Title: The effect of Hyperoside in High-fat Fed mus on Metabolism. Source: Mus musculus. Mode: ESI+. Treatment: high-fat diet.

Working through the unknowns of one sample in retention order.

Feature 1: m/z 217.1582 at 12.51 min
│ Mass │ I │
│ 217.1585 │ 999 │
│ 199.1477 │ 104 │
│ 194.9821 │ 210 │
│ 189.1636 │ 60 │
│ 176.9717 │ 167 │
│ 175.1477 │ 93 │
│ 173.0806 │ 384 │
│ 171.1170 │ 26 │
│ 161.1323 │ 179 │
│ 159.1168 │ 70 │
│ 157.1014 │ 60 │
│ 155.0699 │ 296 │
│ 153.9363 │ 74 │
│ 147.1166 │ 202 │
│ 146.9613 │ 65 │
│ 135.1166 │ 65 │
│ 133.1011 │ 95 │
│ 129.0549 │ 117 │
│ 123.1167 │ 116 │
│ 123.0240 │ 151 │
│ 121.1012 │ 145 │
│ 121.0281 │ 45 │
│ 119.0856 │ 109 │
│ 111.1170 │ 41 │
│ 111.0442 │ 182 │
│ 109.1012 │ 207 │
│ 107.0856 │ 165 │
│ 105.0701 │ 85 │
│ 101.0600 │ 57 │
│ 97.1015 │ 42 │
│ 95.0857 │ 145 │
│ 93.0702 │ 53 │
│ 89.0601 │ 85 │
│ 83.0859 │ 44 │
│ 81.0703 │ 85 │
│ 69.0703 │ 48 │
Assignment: The ion is C15H21O+.
Fragment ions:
  69.0703: C5H9+ (C10H12O lost)
  81.0703: C6H9+ (C9H12O lost)
  83.0859: C6H11+ (C9H10O lost)
  93.0702: C7H9+ (C8H12O lost)
  95.0857: C7H11+ (C8H10O lost)
  97.1015: C7H13+ (C8H8O lost)
  105.0701: C8H9+ (C7H12O lost)
  107.0856: C8H11+ (C7H10O lost)
  109.1012: C8H13+ (C7H8O lost)
  111.1170: C8H15+ (C7H6O lost)
  119.0856: C9H11+ (C6H10O lost)
  121.1012: C9H13+ (C6H8O lost)
  123.1167: C9H15+ (C6H6O lost)
  133.1011: C10H13+ (C5H8O lost)
  135.1166: C10H15+ (C5H6O lost)
  147.1166: C11H15+ (C4H6O lost)
  157.1014: C12H13+ (C3H8O lost)
  159.1168: C12H15+ (C3H6O lost)
  161.1323: C12H17+ (C3H4O lost)
  171.1170: C13H15+ (C2H6O lost)
  175.1477: C13H19+ (C2H2O lost)
  189.1636: C14H21+ (CO lost)
  199.1477: C15H19+ (H2O lost)
  217.1585: C15H21O+ (precursor)

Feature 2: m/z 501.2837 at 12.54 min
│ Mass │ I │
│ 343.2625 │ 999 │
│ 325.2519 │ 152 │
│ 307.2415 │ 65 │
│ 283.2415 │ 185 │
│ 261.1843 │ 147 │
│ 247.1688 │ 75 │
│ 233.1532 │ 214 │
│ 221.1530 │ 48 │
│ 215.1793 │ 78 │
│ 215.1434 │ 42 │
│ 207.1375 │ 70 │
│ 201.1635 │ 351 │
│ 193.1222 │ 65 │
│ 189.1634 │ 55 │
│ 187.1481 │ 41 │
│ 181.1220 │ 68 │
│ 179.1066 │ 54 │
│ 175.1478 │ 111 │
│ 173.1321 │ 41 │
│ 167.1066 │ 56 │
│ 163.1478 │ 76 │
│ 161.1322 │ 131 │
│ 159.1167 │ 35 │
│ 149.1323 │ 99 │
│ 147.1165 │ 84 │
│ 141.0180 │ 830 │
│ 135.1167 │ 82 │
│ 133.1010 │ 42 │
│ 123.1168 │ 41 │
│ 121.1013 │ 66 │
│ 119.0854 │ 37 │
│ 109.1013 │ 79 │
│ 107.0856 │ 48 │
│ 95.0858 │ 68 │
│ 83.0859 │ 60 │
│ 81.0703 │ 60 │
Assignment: Tentative formulas, best first: C29H41O7+, score 0.90. Under C29H41O7+: main product ions: 343.2625 C23H35O2+, 325.2519 C23H33O+, 307.2415 C23H31+, 283.2415 C21H31+, 261.1843 C17H25O2+, 247.1688 C16H23O2+, 233.1532 C15H21O2+, 221.1530 C14H21O2+, 215.1793 C16H23+, 215.1434 C15H19O+, 207.1375 C13H19O2+, 201.1635 C15H21+, 193.1222 C12H17O2+, 189.1634 C14H21+, 187.1481 C14H19+, 181.1220 C11H17O2+, 179.1066 C11H15O2+, 175.1478 C13H19+, 173.1321 C13H17+, 167.1066 C10H15O2+, 163.1478 C12H19+, 161.1322 C12H17+, 149.1323 C11H17+, 147.1165 C11H15+, 141.0180 C6H5O4+, 135.1167 C10H15+, 133.1010 C10H13+, 123.1168 C9H15+, 121.1013 C9H13+, 109.1013 C8H13+, 107.0856 C8H11+, 95.0858 C7H11+, 83.0859 C6H11+, 81.0703 C6H9+. Precursor loses C6H8O6 to 325.2519.

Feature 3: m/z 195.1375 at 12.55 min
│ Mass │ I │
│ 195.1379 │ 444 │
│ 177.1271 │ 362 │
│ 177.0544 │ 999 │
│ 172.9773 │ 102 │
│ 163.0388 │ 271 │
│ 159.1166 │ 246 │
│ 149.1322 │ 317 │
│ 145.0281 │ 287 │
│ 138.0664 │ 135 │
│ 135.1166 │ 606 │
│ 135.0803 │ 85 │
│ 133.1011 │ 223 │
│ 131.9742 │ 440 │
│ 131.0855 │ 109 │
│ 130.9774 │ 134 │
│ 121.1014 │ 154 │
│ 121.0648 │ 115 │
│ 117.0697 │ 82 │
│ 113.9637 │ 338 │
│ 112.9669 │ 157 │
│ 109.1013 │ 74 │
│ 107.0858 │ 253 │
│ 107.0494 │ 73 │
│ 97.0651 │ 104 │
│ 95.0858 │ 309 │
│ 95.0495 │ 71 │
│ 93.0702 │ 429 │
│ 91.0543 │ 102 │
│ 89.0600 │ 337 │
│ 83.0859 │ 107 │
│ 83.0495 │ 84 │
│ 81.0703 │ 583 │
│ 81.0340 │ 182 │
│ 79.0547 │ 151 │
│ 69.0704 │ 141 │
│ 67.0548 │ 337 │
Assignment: The ion is C12H19O2+.
Fragment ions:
  67.0548: C5H7+ (C7H12O2 lost)
  69.0704: C5H9+ (C7H10O2 lost)
  79.0547: C6H7+ (C6H12O2 lost)
  81.0340: C5H5O+ (C7H14O lost)
  81.0703: C6H9+ (C6H10O2 lost)
  83.0495: C5H7O+ (C7H12O lost)
  83.0859: C6H11+ (C6H8O2 lost)
  91.0543: C7H7+ (C5H12O2 lost)
  93.0702: C7H9+ (C5H10O2 lost)
  95.0495: C6H7O+ (C6H12O lost)
  95.0858: C7H11+ (C5H8O2 lost)
  97.0651: C6H9O+ (C6H10O lost)
  107.0494: C7H7O+ (C5H12O lost)
  107.0858: C8H11+ (C4H8O2 lost)
  109.1013: C8H13+ (C4H6O2 lost)
  117.0697: C9H9+ (C3H10O2 lost)
  121.0648: C8H9O+ (C4H10O lost)
  121.1014: C9H13+ (C3H6O2 lost)
  131.0855: C10H11+ (C2H8O2 lost)
  133.1011: C10H13+ (C2H6O2 lost)
  135.0803: C9H11O+ (C3H8O lost)
  135.1166: C10H15+ (C2H4O2 lost)
  149.1322: C11H17+ (CH2O2 lost)
  159.1166: C12H15+ (2 H2O lost)
  177.1271: C12H17O+ (H2O lost)
  195.1379: C12H19O2+ (precursor)

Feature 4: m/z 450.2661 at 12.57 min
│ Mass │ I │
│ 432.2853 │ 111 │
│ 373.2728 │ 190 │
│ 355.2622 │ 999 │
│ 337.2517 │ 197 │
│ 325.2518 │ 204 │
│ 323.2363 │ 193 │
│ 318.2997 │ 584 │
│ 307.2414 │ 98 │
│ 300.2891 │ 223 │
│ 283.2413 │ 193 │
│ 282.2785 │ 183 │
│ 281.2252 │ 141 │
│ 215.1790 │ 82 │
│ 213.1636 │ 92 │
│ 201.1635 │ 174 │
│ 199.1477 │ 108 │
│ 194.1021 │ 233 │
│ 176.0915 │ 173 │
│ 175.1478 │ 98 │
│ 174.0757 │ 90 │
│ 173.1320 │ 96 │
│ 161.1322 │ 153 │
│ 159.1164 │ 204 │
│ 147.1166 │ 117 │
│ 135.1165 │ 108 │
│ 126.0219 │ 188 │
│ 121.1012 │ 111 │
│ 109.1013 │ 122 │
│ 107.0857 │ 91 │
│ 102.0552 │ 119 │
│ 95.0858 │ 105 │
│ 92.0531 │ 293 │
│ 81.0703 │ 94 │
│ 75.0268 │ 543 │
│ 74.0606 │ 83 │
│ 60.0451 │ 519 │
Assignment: Ion formula probably C25H40NO4S+.
Fragment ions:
  60.0451: C2H6NO+
  74.0606: C3H8NO+
  75.0268: C3H7S+
  81.0703: C6H9+
  92.0531: C3H10NS+
  95.0858: C7H11+
  102.0552: C4H8NO2+
  107.0857: C8H11+
  109.1013: C8H13+
  121.1012: C9H13+
  126.0219: C2H8NO3S+
  135.1165: C10H15+
  147.1166: C11H15+
  159.1164: C12H15+
  161.1322: C12H17+
  173.1320: C13H17+
  174.0757: C7H12NO4+
  175.1478: C13H19+
  176.0915: C7H14NO4+
  199.1477: C15H19+
  201.1635: C15H21+
  213.1636: C16H21+
  215.1790: C16H23+
  282.2785: C18H36NO+ (C7H4O3S lost)
  283.2413: C21H31+ (C4H9NO4S lost)
  307.2414: C23H31+ (C2H9NO4S lost)
  323.2363: C23H31O+ (C2H9NO3S lost)
  325.2518: C23H33O+ (C2H7NO3S lost)
  337.2517: C24H33O+ (CH7NO3S lost)
  355.2622: C24H35O2+ (CH5NO2S lost)
  373.2728: C24H37O3+ (CH3NOS lost)

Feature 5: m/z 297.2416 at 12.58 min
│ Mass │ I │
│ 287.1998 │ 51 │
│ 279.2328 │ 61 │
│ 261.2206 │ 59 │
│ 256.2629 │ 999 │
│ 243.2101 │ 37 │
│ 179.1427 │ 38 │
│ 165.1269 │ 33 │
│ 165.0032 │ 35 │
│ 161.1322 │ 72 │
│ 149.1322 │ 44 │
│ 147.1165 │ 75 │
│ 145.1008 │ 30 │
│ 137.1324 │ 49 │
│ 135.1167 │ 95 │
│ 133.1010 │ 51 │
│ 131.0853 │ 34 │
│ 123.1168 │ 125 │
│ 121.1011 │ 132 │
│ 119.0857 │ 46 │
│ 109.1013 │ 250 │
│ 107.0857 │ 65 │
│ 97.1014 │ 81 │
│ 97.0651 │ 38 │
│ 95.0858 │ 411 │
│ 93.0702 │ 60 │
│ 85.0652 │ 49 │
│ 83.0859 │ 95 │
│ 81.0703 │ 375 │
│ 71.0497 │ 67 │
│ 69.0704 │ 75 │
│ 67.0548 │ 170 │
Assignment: The ion is C18H33O3+.
Fragment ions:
  67.0548: C5H7+
  69.0704: C5H9+
  71.0497: C4H7O+
  81.0703: C6H9+
  83.0859: C6H11+
  85.0652: C5H9O+
  93.0702: C7H9+
  95.0858: C7H11+
  97.1014: C7H13+
  107.0857: C8H11+ (C10H22O3 lost)
  109.1013: C8H13+ (C10H20O3 lost)
  119.0857: C9H11+ (C9H22O3 lost)
  121.1011: C9H13+ (C9H20O3 lost)
  123.1168: C9H15+ (C9H18O3 lost)
  133.1010: C10H13+ (C8H20O3 lost)
  135.1167: C10H15+ (C8H18O3 lost)
  137.1324: C10H17+ (C8H16O3 lost)
  147.1165: C11H15+ (C7H18O3 lost)
  149.1322: C11H17+ (C7H16O3 lost)
  161.1322: C12H17+ (C6H16O3 lost)
  261.2206: C18H29O+ (2 H2O lost)

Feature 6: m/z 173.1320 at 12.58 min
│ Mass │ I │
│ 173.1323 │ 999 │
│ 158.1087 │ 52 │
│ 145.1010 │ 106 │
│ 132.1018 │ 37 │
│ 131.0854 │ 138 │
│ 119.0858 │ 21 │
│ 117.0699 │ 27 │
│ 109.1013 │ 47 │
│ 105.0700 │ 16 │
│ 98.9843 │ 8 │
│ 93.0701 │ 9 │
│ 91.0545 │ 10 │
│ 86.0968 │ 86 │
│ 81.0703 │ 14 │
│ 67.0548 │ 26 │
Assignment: Precursor loses C2H4 to 145.1010, C3H6 to 131.0854, C4H8 to 117.0699, C5H8 to 105.0700. Small ions: 145.1010 C11H13+, 131.0854 C10H11+, 119.0858 C9H11+, 117.0699 C9H9+, 109.1013 C8H13+, 105.0700 C8H9+, 93.0701 C7H9+, 91.0545 C7H7+, 81.0703 C6H9+.

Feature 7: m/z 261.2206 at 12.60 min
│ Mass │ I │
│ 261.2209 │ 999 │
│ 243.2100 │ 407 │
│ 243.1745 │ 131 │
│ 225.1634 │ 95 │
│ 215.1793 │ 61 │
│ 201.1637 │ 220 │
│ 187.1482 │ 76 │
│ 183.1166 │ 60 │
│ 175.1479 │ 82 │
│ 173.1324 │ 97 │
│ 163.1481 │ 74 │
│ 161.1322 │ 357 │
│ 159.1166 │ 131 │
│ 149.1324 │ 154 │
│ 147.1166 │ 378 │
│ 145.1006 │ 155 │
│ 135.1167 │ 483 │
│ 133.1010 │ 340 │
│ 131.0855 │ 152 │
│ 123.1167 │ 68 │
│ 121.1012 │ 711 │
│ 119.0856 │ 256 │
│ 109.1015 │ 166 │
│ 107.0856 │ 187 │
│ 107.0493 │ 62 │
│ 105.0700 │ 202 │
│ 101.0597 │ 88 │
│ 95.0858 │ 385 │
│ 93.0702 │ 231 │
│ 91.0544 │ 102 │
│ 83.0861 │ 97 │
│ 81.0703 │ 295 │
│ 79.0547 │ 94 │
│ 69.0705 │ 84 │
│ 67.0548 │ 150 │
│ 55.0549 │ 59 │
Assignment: Tentatively the lipid FA 18:3 (C18H30O2, [M+H-H2O]+).
Fragment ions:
  55.0549: C4H7+
  67.0548: C5H7+ (C13H22O lost)
  69.0705: C5H9+ (C13H20O lost)
  79.0547: C6H7+ (C12H22O lost)
  81.0703: C6H9+ (C12H20O lost)
  83.0861: C6H11+ (C12H18O lost)
  91.0544: C7H7+ (C11H22O lost)
  93.0702: C7H9+ (C11H20O lost)
  95.0858: C7H11+ (C11H18O lost)
  105.0700: C8H9+ (C10H20O lost)
  107.0493: C7H7O+ (C11H22 lost)
  107.0856: C8H11+ (C10H18O lost)
  109.1015: C8H13+ (C10H16O lost)
  119.0856: C9H11+ (C9H18O lost)
  121.1012: C9H13+ (C9H16O lost)
  123.1167: C9H15+ (C9H14O lost)
  131.0855: C10H11+ (C8H18O lost)
  133.1010: C10H13+ (C8H16O lost)
  135.1167: C10H15+ (C8H14O lost)
  145.1006: C11H13+ (C7H16O lost)
  147.1166: C11H15+ (C7H14O lost)
  149.1324: C11H17+ (C7H12O lost)
  159.1166: C12H15+ (C6H14O lost)
  161.1322: C12H17+ (C6H12O lost)
  163.1481: C12H19+ (C6H10O lost)
  173.1324: C13H17+ (C5H12O lost)
  175.1479: C13H19+ (C5H10O lost)
  187.1482: C14H19+ (C4H10O lost)
  201.1637: C15H21+ (C3H8O lost)
  215.1793: C16H23+ (C2H6O lost)
  243.2100: C18H27+ (H2O lost)
  261.2209: C18H29O+ (precursor)

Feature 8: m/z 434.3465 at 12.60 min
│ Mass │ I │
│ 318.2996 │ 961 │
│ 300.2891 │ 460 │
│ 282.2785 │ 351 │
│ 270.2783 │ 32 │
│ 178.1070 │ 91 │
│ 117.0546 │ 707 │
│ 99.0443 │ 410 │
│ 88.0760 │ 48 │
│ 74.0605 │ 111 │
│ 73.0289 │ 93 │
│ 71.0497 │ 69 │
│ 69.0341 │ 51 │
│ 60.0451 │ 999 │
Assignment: Ion formula probably C23H48NO6+.
Fragment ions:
  60.0451: C2H6NO+
  69.0341: C4H5O+
  71.0497: C4H7O+
  73.0289: C3H5O2+
  74.0605: C3H8NO+
  88.0760: C4H10NO+
  99.0443: C5H7O2+
  117.0546: C5H9O3+
  178.1070: C7H16NO4+
  282.2785: C18H36NO+ (C5H12O5 lost)
  300.2891: C18H38NO2+ (C5H10O4 lost)
  318.2996: C18H40NO3+ (C5H8O3 lost)

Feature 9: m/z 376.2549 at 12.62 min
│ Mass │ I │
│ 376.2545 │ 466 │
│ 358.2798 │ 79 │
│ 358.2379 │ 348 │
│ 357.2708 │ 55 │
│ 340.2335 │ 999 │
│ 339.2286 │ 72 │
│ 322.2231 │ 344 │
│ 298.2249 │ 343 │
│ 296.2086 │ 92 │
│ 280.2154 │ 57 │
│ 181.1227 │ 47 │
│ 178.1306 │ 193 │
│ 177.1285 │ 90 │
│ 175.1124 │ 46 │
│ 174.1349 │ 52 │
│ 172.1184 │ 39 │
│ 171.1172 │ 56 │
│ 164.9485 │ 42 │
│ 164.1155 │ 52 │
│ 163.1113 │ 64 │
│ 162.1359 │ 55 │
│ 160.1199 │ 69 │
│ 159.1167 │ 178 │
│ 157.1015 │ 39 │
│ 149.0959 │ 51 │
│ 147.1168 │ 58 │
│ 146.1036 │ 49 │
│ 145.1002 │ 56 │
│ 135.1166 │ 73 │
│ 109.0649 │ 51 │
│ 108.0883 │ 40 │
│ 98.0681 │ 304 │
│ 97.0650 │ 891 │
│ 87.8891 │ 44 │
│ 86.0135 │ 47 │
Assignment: Precursor loses 2 H2O to 340.2335, 3 H2O to 322.2231. Small ions: 174.1349 C6H16N5O+, 171.1172 C13H15+, 163.1113 C11H15O+, 159.1167 C12H15+, 149.0959 C10H13O+, 147.1168 C11H15+, 135.1166 C10H15+, 109.0649 C7H9O+, 97.0650 C6H9O+.

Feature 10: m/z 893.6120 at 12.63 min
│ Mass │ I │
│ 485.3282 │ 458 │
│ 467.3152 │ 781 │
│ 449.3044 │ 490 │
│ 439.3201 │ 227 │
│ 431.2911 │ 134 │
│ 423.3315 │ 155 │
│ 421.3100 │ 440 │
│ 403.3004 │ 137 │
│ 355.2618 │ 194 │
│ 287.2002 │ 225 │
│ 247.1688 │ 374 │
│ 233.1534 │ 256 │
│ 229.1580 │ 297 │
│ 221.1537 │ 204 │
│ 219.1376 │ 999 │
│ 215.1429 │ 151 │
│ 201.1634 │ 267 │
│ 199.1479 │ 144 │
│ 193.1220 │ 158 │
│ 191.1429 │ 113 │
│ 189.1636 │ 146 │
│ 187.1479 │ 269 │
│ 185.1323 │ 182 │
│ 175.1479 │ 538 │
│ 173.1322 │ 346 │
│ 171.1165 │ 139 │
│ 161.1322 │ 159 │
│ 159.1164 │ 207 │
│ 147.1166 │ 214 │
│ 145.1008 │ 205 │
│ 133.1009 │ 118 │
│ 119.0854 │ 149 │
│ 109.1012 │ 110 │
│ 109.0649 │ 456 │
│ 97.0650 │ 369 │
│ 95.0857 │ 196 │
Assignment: Ion formula probably C54H85O10+.
Fragment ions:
  95.0857: C7H11+
  97.0650: C6H9O+
  109.0649: C7H9O+
  109.1012: C8H13+
  119.0854: C9H11+
  133.1009: C10H13+
  145.1008: C11H13+
  147.1166: C11H15+
  159.1164: C12H15+
  161.1322: C12H17+
  171.1165: C13H15+
  173.1322: C13H17+
  175.1479: C13H19+
  185.1323: C14H17+
  187.1479: C14H19+
  189.1636: C14H21+
  191.1429: C13H19O+
  193.1220: C12H17O2+
  199.1479: C15H19+
  201.1634: C15H21+
  215.1429: C15H19O+
  219.1376: C14H19O2+
  221.1537: C14H21O2+
  229.1580: C16H21O+
  233.1534: C15H21O2+
  247.1688: C16H23O2+
  287.2002: C19H27O2+
  355.2618: C24H35O2+
  403.3004: C29H39O+
  421.3100: C29H41O2+
  423.3315: C22H47O7+
  439.3201: C29H43O3+
  449.3044: C30H41O3+
  467.3152: C30H43O4+

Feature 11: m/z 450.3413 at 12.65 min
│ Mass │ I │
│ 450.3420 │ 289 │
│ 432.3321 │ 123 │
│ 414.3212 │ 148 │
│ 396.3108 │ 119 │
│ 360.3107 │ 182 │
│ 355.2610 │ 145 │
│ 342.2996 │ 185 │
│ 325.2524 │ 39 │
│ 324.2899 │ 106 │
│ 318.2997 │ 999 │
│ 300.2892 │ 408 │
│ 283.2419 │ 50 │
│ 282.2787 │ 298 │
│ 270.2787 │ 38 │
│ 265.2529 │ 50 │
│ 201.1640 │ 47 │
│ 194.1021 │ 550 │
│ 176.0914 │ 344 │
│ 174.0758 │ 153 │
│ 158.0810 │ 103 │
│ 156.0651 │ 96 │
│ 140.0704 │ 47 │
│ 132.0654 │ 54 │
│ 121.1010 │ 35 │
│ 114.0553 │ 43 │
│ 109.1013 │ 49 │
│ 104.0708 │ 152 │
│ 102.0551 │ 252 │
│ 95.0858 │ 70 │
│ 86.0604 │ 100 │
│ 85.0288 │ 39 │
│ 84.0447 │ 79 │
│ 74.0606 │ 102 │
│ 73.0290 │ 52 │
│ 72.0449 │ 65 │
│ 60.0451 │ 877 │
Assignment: C23H48NO7+; most likely C23H47NO7 as [M+H]+. No structure assigned.
Fragment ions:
  60.0451: C2H6NO+
  72.0449: C3H6NO+
  73.0290: C3H5O2+
  74.0606: C3H8NO+
  84.0447: C4H6NO+
  86.0604: C4H8NO+
  95.0858: C7H11+
  102.0551: C4H8NO2+
  104.0708: C4H10NO2+
  109.1013: C8H13+
  114.0553: C5H8NO2+
  132.0654: C5H10NO3+
  140.0704: C7H10NO2+
  156.0651: C7H10NO3+
  158.0810: C7H12NO3+
  174.0758: C7H12NO4+
  176.0914: C7H14NO4+
  194.1021: C7H16NO5+
  201.1640: C15H21+
  282.2787: C18H36NO+ (C5H12O6 lost)
  300.2892: C18H38NO2+ (C5H10O5 lost)
  318.2997: C18H40NO3+ (C5H8O4 lost)
  324.2899: C20H38NO2+ (C3H10O5 lost)
  342.2996: C20H40NO3+ (C3H8O4 lost)
  360.3107: C20H42NO4+ (C3H6O3 lost)
  396.3108: C23H42NO4+ (3 H2O lost)
  414.3212: C23H44NO5+ (2 H2O lost)
  432.3321: C23H46NO6+ (H2O lost)
  450.3420: C23H48NO7+ (precursor)
Possible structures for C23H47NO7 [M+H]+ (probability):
  CCCCCCCCCCCCCCC(O)C(O)C(N)COC1OCC(O)C(O)C1O (0.12)
  CCCCCCCCCCCCCCC(O)C(O)C(CO)NC1OCC(O)C(O)C1O (in silico) (0.05)
  none of these (0.83)

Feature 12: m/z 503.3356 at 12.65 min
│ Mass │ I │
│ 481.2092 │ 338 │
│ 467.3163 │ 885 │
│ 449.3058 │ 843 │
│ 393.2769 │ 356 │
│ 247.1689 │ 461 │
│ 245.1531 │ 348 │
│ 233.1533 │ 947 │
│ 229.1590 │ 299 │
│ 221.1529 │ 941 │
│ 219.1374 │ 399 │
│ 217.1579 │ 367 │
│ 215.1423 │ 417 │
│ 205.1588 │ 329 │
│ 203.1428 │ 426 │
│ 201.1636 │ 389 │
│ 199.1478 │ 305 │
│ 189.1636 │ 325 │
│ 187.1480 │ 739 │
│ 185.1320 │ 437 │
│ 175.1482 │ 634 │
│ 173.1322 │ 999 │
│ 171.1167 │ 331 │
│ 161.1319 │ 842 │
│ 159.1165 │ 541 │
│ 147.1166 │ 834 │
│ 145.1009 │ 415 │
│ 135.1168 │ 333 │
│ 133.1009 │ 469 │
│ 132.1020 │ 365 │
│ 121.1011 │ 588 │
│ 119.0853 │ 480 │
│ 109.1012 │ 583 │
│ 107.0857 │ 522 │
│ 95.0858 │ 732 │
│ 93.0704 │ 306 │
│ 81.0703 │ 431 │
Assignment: Precursor loses 2 H2O to 467.3163, 3 H2O to 449.3058. Small ions: 173.1322 C13H17+, 171.1167 C13H15+, 161.1319 C12H17+, 159.1165 C12H15+, 147.1166 C11H15+, 145.1009 C11H13+, 135.1168 C10H15+, 133.1009 C10H13+, 132.1020 C6H14NO2+, 121.1011 C9H13+, 119.0853 C9H11+, 109.1012 C8H13+, 107.0857 C8H11+, 95.0858 C7H11+, 81.0703 C6H9+.

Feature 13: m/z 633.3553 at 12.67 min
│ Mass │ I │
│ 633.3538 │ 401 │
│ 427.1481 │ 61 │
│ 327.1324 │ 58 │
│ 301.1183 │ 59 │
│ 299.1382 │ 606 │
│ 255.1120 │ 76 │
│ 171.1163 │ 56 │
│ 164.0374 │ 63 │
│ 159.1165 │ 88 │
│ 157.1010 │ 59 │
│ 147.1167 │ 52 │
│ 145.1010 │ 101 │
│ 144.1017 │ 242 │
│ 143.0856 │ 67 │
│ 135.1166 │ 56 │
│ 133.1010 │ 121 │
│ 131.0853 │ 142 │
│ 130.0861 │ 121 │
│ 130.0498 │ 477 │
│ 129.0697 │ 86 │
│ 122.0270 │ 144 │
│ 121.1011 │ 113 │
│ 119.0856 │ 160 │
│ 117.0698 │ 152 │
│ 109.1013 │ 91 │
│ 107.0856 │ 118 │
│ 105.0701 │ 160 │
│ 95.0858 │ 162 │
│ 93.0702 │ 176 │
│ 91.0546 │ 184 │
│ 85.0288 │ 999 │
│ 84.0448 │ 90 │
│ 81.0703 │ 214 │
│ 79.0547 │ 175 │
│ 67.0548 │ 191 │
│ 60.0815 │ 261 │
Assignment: Tentative formulas, best first: C34H53N2O7S+, score 0.31. Small ions: 171.1163 C13H15+, 159.1165 C12H15+, 157.1010 C12H13+, 147.1167 C11H15+, 145.1010 C11H13+, 144.1017 C7H14NO2+, 143.0856 C11H11+, 135.1166 C10H15+, 133.1010 C10H13+, 131.0853 C10H11+, 130.0861 C6H12NO2+, 130.0498 C5H8NO3+, 129.0697 C10H9+, 121.1011 C9H13+, 119.0856 C9H11+, 117.0698 C9H9+, 109.1013 C8H13+, 107.0856 C8H11+, 105.0701 C8H9+, 95.0858 C7H11+, 93.0702 C7H9+, 91.0546 C7H7+, 85.0288 C4H5O2+, 84.0448 C4H6NO+, 81.0703 C6H9+, 79.0547 C6H7+.

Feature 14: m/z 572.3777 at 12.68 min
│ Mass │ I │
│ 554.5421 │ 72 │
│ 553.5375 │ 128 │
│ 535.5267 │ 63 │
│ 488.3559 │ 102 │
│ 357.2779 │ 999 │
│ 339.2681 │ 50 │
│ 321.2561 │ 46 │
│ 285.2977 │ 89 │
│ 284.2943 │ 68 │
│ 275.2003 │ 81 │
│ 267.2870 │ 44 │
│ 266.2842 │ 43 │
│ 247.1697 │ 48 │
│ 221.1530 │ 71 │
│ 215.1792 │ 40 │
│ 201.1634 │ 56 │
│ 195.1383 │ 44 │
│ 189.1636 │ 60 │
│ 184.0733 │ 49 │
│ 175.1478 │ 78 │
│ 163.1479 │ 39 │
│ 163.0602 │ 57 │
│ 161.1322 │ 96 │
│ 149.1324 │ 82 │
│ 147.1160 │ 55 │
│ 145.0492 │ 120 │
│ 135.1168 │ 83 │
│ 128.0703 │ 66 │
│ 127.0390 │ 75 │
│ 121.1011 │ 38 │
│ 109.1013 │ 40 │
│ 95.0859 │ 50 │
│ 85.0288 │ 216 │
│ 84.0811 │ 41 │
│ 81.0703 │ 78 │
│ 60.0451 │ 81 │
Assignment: Ion formula probably C30H54NO9+. Much of the strong signal is not assigned to this ion.

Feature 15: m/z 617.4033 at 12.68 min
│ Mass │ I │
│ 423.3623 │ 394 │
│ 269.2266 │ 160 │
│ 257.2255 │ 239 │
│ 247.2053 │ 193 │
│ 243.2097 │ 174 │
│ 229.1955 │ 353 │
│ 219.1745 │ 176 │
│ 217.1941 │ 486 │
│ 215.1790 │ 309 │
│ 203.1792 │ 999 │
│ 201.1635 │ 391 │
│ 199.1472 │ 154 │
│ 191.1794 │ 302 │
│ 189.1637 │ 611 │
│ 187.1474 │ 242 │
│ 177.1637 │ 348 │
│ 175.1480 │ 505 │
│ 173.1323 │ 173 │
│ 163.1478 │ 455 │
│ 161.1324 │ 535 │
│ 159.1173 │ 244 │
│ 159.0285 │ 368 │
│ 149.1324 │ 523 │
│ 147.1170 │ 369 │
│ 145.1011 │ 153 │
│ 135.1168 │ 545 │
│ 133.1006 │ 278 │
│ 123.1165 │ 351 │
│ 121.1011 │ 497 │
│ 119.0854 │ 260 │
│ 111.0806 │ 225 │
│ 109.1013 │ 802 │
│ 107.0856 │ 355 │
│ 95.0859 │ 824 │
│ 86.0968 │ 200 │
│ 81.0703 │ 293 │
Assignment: Small ions: 173.1323 C13H17+, 163.1478 C12H19+, 161.1324 C12H17+, 159.0285 C6H7O5+, 149.1324 C11H17+, 147.1170 C11H15+, 145.1011 C11H13+, 135.1168 C10H15+, 133.1006 C10H13+, 123.1165 C9H15+, 121.1011 C9H13+, 119.0854 C9H11+, 111.0806 C7H11O+, 109.1013 C8H13+, 107.0856 C8H11+, 95.0859 C7H11+, 86.0968 C5H12N+, 81.0703 C6H9+.

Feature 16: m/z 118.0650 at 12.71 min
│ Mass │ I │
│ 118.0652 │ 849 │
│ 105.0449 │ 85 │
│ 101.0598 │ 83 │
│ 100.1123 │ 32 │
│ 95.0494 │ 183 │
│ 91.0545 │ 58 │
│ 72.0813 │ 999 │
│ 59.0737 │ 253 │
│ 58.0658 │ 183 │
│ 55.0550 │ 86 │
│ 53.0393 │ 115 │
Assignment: The ion is C8H8N+.
